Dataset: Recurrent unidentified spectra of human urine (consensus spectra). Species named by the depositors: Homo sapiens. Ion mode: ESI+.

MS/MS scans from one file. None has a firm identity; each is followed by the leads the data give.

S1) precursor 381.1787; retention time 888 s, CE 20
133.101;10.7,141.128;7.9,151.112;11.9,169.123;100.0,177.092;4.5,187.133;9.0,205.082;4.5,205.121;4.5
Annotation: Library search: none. No confident formula. Low-mass fragments fit 169.123 C10H17O2+, 151.112 C10H15O+, 141.128 C9H17O+, 133.101 C10H13+.

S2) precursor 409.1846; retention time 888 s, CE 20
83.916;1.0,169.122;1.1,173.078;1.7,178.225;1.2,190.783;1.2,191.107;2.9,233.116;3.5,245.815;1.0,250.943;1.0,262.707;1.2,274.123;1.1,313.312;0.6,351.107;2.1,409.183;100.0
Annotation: Tentative composition C16H34KO9+. Another ion of the same compound would help confirm this.

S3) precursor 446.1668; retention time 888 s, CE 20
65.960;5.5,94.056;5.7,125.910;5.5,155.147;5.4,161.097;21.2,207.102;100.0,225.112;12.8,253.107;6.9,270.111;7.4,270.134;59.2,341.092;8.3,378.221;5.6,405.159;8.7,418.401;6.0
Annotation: Tentative composition C19H28NO11+.
Peak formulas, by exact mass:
  270.134 C13H20NO5+ loss of C6H8O6
  253.107 C13H17O5+ loss of C6H11NO6
  225.112 C12H17O4+
  207.102 C12H15O3+
  161.097 C11H13O+

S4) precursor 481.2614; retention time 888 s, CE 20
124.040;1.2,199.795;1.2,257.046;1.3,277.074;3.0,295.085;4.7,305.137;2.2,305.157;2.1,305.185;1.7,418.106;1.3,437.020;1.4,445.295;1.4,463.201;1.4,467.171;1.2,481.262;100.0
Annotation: Tentative composition C20H42NaO11+. Another ion of the same compound would help confirm this.

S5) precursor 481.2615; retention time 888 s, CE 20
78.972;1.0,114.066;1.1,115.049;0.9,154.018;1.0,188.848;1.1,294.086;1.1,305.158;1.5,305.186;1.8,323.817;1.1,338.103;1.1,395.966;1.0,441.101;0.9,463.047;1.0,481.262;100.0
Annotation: Tentative composition C20H42NaO11+. Another ion of the same compound would help confirm this.

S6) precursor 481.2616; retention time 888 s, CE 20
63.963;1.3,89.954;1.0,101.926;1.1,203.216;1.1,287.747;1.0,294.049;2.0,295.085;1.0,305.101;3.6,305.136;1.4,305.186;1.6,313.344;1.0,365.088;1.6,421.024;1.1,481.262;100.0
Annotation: Tentative composition C20H42NaO11+. Another ion of the same compound would help confirm this.

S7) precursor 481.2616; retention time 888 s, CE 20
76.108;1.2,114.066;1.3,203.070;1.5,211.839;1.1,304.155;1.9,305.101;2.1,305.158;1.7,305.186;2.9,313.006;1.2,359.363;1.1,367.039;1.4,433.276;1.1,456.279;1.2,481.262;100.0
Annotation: Tentative composition C20H42NaO11+. Another ion of the same compound would help confirm this.

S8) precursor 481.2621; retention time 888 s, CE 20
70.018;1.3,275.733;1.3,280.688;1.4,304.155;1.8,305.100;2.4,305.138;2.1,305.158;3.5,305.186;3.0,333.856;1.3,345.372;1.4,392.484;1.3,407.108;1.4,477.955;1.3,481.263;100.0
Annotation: Tentative composition C20H42NaO11+. Another ion of the same compound would help confirm this.

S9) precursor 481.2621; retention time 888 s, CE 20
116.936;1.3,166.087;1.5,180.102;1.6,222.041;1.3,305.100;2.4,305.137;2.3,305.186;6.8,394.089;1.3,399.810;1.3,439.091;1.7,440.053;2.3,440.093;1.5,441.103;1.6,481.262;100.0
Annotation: Tentative composition C20H42NaO11+. Another ion of the same compound would help confirm this.

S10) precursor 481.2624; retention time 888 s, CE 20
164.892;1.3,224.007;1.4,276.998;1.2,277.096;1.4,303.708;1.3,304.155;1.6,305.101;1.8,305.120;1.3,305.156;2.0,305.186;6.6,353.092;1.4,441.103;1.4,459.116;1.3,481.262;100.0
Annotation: Tentative composition C20H42NaO11+. Another ion of the same compound would help confirm this.

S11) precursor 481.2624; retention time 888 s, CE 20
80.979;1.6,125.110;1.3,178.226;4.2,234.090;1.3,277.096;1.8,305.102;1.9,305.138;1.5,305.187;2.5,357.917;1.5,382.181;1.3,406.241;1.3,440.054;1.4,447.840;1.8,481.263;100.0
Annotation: Tentative composition C20H42NaO11+. Another ion of the same compound would help confirm this.

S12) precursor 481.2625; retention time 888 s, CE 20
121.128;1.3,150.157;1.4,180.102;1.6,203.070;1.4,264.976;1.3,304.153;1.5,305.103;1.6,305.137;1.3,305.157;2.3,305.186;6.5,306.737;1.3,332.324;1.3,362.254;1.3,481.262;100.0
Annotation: Tentative composition C20H42NaO11+. Another ion of the same compound would help confirm this.

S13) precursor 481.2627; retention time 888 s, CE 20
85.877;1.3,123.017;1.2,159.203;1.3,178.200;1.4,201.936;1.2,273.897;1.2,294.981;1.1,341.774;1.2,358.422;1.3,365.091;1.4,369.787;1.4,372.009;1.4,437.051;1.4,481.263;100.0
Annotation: Tentative composition C20H42NaO11+. Another ion of the same compound would help confirm this.

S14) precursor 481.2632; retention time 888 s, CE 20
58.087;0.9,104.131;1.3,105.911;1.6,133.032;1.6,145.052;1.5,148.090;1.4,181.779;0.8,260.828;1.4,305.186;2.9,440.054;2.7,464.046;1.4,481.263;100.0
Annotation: Tentative composition C20H42NaO11+. Another ion of the same compound would help confirm this.

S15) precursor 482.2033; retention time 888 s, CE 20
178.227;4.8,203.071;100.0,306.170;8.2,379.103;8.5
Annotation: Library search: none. Ranked ion formulas (unconfirmed): C23H32NO10+ 0.45.
